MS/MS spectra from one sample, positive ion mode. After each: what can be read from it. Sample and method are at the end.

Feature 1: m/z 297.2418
strong (>30%): 67.0546 [C5H7+] 81.0701 [C6H9+] 83.0857 [C6H11+] 95.0856 [C7H11+] 109.1012 [C8H13+] 121.1012 [C9H13+] 133.0648 [C9H9O+] 195.1380 [C12H19O2+]
medium (5-30%): 93.0700 [C7H9+] 107.0856 [C8H11+]
-> A weak lead: FA 18:1;O2, C18H34O4, [M+H-H2O]+. Estimated probability 0.54. tR 3.4 min.

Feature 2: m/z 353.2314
strong (>30%): 353.2306 [C20H33O5+ (precursor)]
medium (5-30%): 67.0545 [C5H7+] 81.0701 [C6H9+] 93.0699 [C7H9+] 95.0856 [C7H11+] 109.0650 [C7H9O+] 119.0851 [C9H11+] 133.1013 [C10H13+] 150.0777 155.1067 [C9H15O2+]
-> C20H33O5+; most likely C20H32O5 as [M+H]+. No structure assigned. Estimated probability 0.85. tR 3.4 min.
Possible structures for C20H32O5 [M+H]+ (probability): Thromboxane A2, CCCCCC(O)C=CC1OC2CC(O2)C1CC=CCCCC(=O)O, p=17%; none of these, p=83%

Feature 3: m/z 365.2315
strong (>30%): 115.0754 [C6H11O2+] 365.2318 [C21H33O5+ (precursor)]
medium (5-30%): 57.0340 [C3H5O+] 81.0702 [C6H9+] 95.0857 [C7H11+] 97.0649 [C6H9O+] 101.0599 [C5H9O2+] 119.0855 [C9H11+] 301.1313 319.1425
-> Ion formula probably C21H33O5+. Estimated probability 0.78. tR 3.4 min.

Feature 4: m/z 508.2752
strong (>30%): 69.0338 [C4H5O+] 155.0705 [C8H11O3+]
medium (5-30%): 59.0496 [C3H7O+] 87.0443 [C4H7O2+] 89.0600 [C4H9O2+] 101.0599 [C5H9O2+] 155.1067 [C9H15O2+] 173.0810 [C8H13O4+] 291.1429 [C13H23O7+] 492.4049
-> Ion formula probably C23H42NO11+. Estimated probability 0.61. tR 3.4 min.
Possible structures for C23H38O11 [M+NH4]+ (probability): CCOC(=O)CC(C)OC(=O)CC(C)OC(=O)CC(C)OC(=O)CC(C)OC(=O)CC(C)OC (in silico), p=13%; none of these, p=87%

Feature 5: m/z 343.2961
strong (>30%): 81.0701 [C6H9+] 86.0965 [C5H12N+] 93.0699 [C7H9+] 95.0856 [C7H11+] 109.1014 [C8H13+] 121.1012 [C9H13+] 123.0807 [C8H11O+] 240.2322 [C15H30NO+] 275.2003 293.2108
-> The ion is C19H39N2O3+. This scan alone may not settle the call. Estimated probability 0.98. tR 3.4 min.

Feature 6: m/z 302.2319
strong (>30%): 123.0441 [C7H7O2+] 253.1436
medium (5-30%): 81.0701 [C6H9+] 93.0700 [C7H9+] 95.0856 [C7H11+] 109.1013 [C8H13+] 161.1327 [C12H17+] 189.1274 [C13H17O+] 235.1329 249.1850 [C16H25O2+]
-> C16H32NO4+; most likely C16H28O4 as [M+NH4]+. No structure assigned. This scan alone may not settle the call. Estimated probability 0.87. tR 3.4 min.

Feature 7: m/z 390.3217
strong (>30%): 149.0236
medium (5-30%): 57.0706 [C4H9+] 67.0546 [C5H7+] 71.0860 [C5H11+] 81.0701 [C6H9+] 93.0699 [C7H9+] 95.0856 [C7H11+] 107.0857 [C8H11+] 109.1014 [C8H13+] 121.1013 [C9H13+]
-> C21H44NO5+; most likely C21H40O5 as [M+NH4]+. No structure assigned. This scan alone may not settle the call. Estimated probability 0.76. tR 3.5 min.

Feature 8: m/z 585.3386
strong (>30%): 216.1235 [C10H18NO4+]
medium (5-30%): 81.0701 [C6H9+] 102.0914 [C5H12NO+] 115.0392 [C5H7O3+] 123.1170 [C9H15+] 159.0654 [C7H11O4+] 202.1074 [C9H16NO4+] 217.1266 371.2189 [C18H31N2O6+] 585.3394 [C29H49N2O10+ (precursor)]
-> Ion formula probably C29H49N2O10+. Estimated probability 0.58. tR 3.5 min.

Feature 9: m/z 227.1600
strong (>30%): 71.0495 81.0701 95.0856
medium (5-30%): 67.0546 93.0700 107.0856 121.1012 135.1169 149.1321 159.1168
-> By mass alone: 67.0546 C5H7+. No formula scored well. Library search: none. tR 3.5 min.

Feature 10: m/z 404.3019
strong (>30%): 81.0701 [C6H9+] 93.0700 [C7H9+] 95.0855 [C7H11+] 107.0859 [C8H11+] 109.1014 [C8H13+] 121.1013 [C9H13+] 133.1014 [C10H13+] 137.0599 [C8H9O2+] 235.1700 327.2164 [C18H31O5+]
-> C21H42NO6+; most likely C21H38O6 as [M+NH4]+. No structure assigned. This scan alone may not settle the call. Estimated probability 0.90. tR 3.5 min.

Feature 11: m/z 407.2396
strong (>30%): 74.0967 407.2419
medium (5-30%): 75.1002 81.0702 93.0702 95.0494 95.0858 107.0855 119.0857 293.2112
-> Ion formula probably C23H35O6+. This scan alone may not settle the call. Some main peaks are unassigned, so the spectrum may be mixed. tR 3.5 min.

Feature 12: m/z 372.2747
strong (>30%): 99.0441 [C5H7O2+] 115.0867
medium (5-30%): 67.0546 [C5H7+] 70.0655 71.0495 [C4H7O+] 81.0701 [C6H9+] 87.0442 [C4H7O2+] 93.0699 [C7H9+] 95.0857 [C7H11+] 119.0857 [C9H11+]
-> The ion is C20H38NO5+. Estimated probability 0.99. tR 3.5 min.

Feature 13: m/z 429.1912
strong (>30%): 119.0857 [C9H11+] 133.0650 [C9H9O+]
medium (5-30%): 69.0339 [C4H5O+] 129.0547 [C6H9O3+] 134.0682
weak (<5%): 105.0701 [C8H9+] 111.0442 [C6H7O2+] 147.0653 [C6H11O4+]
-> Ion formula probably C24H29O7+. Estimated probability 0.88. tR 3.5 min.

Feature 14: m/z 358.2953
strong (>30%): 81.0701 [C6H9+] 95.0856 [C7H11+] 109.1013 [C8H13+] 133.1015 [C10H13+] 161.0962 [C11H13O+] 295.2257 [C18H31O3+]
medium (5-30%): 93.0699 [C7H9+] 121.1015 [C9H13+] 155.1070 [C9H15O2+] 277.2163 [C18H29O2+]
-> Ion formula probably C20H40NO4+. Estimated probability 0.70. tR 3.5 min.

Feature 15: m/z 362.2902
strong (>30%): 67.0546 [C5H7+] 71.0495 [C4H7O+] 81.0701 [C6H9+] 109.1013 [C8H13+] 125.0962 [C8H13O+] 155.1068 [C9H15O2+] 173.1175 [C9H17O3+] 187.1331 [C10H19O3+] 277.2160 [C18H29O2+]
medium (5-30%): 155.1431 [C10H19O+]
-> C19H40NO5+; most likely C19H36O5 as [M+NH4]+. No structure assigned. Estimated probability 0.97. tR 3.5 min.

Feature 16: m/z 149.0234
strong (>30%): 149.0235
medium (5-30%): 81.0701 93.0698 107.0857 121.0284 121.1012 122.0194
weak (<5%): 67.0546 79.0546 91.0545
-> The ion is C8H5O3+. tR 3.5 min.

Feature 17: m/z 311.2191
strong (>30%): 311.2190 [C16H32NaO4+ (precursor)]
medium (5-30%): 81.0701 [C6H9+] 95.0855 [C7H11+] 107.0855 [C8H11+] 109.1013 [C8H13+] 111.0806 [C7H11O+] 133.0648 261.1489 275.2008 293.2113
-> C16H32NaO4+; most likely C16H32O4 as [M+Na]+. No structure assigned. This ion alone may not settle the call. Estimated probability 0.89. tR 3.6 min.

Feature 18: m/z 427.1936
strong (>30%): 133.0649 [C9H9O+] 309.1304 [C14H22NaO6+] 427.1945 [C19H32NaO9+ (precursor)]
medium (5-30%): 209.0792 [C9H14NaO4+] 223.0944 [C10H16NaO4+] 227.0893 [C9H16NaO5+] 237.1101 [C11H18NaO4+] 313.1263 [C13H22NaO7+] 323.1465 [C15H24NaO6+] 327.1419 [C14H24NaO7+]
-> C19H32NaO9+; most likely C19H32O9 as [M+Na]+. No structure assigned. This scan alone may not settle the call. Estimated probability 0.90. tR 3.6 min.

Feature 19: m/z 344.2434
strong (>30%): 137.0598 [C8H9O2+] 249.1487 [C15H21O3+] 267.1590 [C15H23O4+]
medium (5-30%): 81.0701 [C6H9+] 93.0700 [C7H9+] 95.0856 [C7H11+] 107.0856 [C8H11+] 109.1013 [C8H13+] 121.1012 [C9H13+] 229.0644
-> C18H34NO5+; most likely C18H30O5 as [M+NH4]+. No structure assigned. Estimated probability 0.75. tR 3.6 min.

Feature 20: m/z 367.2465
strong (>30%): 367.2462 [C19H36NaO5+ (precursor)]
medium (5-30%): 71.0859 [C5H11+] 81.0701 [C6H9+] 93.0700 [C7H9+] 95.0856 [C7H11+] 99.0805 [C6H11O+] 124.0064 201.1274 [C14H17O+] 332.2257 350.2361
-> The ion is C19H36NaO5+. This ion alone may not settle the call. Estimated probability 0.91. tR 3.6 min.

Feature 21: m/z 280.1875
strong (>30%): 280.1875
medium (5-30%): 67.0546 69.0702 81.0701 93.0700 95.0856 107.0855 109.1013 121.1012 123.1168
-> By mass alone: 123.1168 C9H15+, 109.1013 C8H13+, 95.0856 C7H11+, 81.0701 C6H9+, 69.0702 C5H9+, 67.0546 C5H7+. No formula scored well. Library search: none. tR 3.6 min.

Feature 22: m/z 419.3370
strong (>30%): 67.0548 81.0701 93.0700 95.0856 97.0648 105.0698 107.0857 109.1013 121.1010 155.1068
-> By mass alone: 121.1010 C9H13+, 109.1013 C8H13+, 107.0857 C8H11+, 105.0698 C8H9+, 95.0856 C7H11+, 93.0700 C7H9+, 81.0701 C6H9+, 67.0548 C5H7+. No formula scored well. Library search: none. tR 3.6 min.

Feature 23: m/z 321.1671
strong (>30%): 321.1677 [C16H26NaO5+ (precursor)]
medium (5-30%): 219.1383 [C14H19O2+]
weak (<5%): 81.0700 [C6H9+] 83.0492 [C5H7O+] 93.0701 [C7H9+] 95.0857 [C7H11+] 107.0855 [C8H11+] 109.1013 [C8H13+] 205.1232 [C13H17O2+] 303.1953
-> Ion formula probably C16H26NaO5+. Estimated probability 0.74. tR 3.6 min.

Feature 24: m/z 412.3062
strong (>30%): 119.0857 [C9H11+] 133.0649 [C9H9O+]
medium (5-30%): 67.0547 [C5H7+] 81.0701 [C6H9+] 95.0857 [C7H11+] 107.0856 [C8H11+] 109.1013 [C8H13+] 123.0808 [C8H11O+] 133.1017 [C10H13+] 145.1014 [C11H13+]
-> Ion formula probably C23H42NO5+. Estimated probability 0.68. tR 3.6 min.
Possible structures for C23H38O5 [M+NH4]+ (probability): Gemeprost, CCCCC(C)(C)C(O)C=CC1C(O)CC(=O)C1CCCCC=CC(=O)OC, p=27%; none of these, p=73%

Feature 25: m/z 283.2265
strong (>30%): 67.0546 [C5H7+] 81.0701 [C6H9+] 95.0856 [C7H11+] 99.0805 [C6H11O+] 109.1014 [C8H13+] 265.1799
medium (5-30%): 71.0859 [C5H11+] 121.1013 [C9H13+] 135.1169 [C10H15+] 251.2009 [C16H27O2+]
-> The ion is C17H31O3+. Estimated probability 0.99. tR 3.7 min.

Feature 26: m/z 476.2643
strong (>30%): 133.0649 [C9H9O+] 297.1326 [C15H21O6+]
medium (5-30%): 69.0338 [C4H5O+] 81.0701 [C6H9+] 93.0700 [C7H9+] 107.0856 [C8H11+] 109.1012 [C8H13+] 119.0857 [C9H11+] 129.0545 [C6H9O3+] 279.1219 [C15H19O5+]
-> The ion is C26H38NO7+. This scan alone may not settle the call. Estimated probability 0.90. tR 3.7 min.

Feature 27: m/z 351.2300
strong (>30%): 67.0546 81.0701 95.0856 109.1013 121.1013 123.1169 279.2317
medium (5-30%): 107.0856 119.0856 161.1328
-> By mass alone: 161.1328 C12H17+, 123.1169 C9H15+, 121.1013 C9H13+, 119.0856 C9H11+, 109.1013 C8H13+, 107.0856 C8H11+, 95.0856 C7H11+, 81.0701 C6H9+, 67.0546 C5H7+. Tentative formulas, best first: C24H31O2+ 0.37. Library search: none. tR 3.7 min.

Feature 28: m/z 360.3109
strong (>30%): 67.0546 [C5H7+] 81.0701 [C6H9+] 83.0856 [C6H11+] 93.0700 [C7H9+] 95.0856 [C7H11+] 107.0856 [C8H11+] 109.1013 [C8H13+] 111.0803 [C7H11O+] 121.1014 [C9H13+] 279.2319 [C18H31O2+]
-> C20H42NO4+; most likely C20H38O4 as [M+NH4]+. No structure assigned. Estimated probability 0.81. tR 3.7 min.

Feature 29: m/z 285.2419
strong (>30%): 69.0702 [C5H9+] 81.0700 [C6H9+] 83.0857 [C6H11+] 95.0855 [C7H11+] 97.1012 [C7H13+] 109.1012 [C8H13+] 121.1012 [C9H13+] 135.1169 [C10H15+] 217.1952 [C16H25+] 235.2057 [C16H27O+]
-> The ion is C17H33O3+. Class: Fatty Acyls. Estimated probability 1.00. tR 3.7 min.

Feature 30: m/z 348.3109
strong (>30%): 69.0701 [C5H9+] 81.0701 [C6H9+] 93.0699 [C7H9+] 95.0856 [C7H11+] 105.0700 [C8H9+] 107.0857 [C8H11+] 109.1013 [C8H13+] 115.0755 [C6H11O2+] 119.0855 [C9H11+] 121.1011 [C9H13+]
-> The ion is C19H42NO4+. This scan alone may not settle the call. Estimated probability 0.91. tR 3.7 min.

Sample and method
Source given for the study: environmental samples
MS platform: Q Exactive
Study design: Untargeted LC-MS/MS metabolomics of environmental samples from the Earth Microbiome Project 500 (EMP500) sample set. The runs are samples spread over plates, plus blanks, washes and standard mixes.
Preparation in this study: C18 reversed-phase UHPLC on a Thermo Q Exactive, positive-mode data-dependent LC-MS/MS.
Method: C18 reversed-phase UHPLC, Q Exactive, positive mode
Data set: EMP 500 Metabolomics
Keywords: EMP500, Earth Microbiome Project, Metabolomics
